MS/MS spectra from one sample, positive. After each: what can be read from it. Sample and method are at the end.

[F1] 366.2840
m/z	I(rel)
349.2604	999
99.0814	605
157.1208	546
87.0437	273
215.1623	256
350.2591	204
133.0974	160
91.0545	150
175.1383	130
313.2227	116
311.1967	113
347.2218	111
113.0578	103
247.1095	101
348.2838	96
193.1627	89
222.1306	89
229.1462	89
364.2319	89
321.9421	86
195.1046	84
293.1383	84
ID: Small ions: 91.0545 C7H7+, 87.0437 C4H7O2+. Possible markers: 91.0545 (benzyl or tropylium). No formula scored well. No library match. Retention 273 s.

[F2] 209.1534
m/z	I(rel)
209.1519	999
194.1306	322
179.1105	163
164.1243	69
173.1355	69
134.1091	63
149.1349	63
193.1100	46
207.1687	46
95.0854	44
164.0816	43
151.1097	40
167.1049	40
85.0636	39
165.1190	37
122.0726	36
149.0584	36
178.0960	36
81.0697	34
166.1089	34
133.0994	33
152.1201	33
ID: Tentative composition C13H21O2+. Retention 273 s.

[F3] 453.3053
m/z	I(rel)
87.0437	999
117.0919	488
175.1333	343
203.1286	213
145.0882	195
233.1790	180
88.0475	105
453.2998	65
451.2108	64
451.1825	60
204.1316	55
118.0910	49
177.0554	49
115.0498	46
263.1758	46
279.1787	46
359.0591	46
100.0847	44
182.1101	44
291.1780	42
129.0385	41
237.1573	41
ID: Tentative composition C22H45O9+. Retention 279 s.
Peaks: 87.0437 = C4H7O2+; 175.1333 = C9H19O3+; 177.0554 = C10H9O3+; 203.1286 = C10H19O4+; 279.1787 = C13H27O6+; 291.1780 = C14H27O6+; 453.2998 = C22H45O9+ precursor

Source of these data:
Instrument: maXis
Study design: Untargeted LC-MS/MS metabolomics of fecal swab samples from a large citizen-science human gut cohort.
Run details: run type: blank
Project: AmericanGut3K dataset
MassIVE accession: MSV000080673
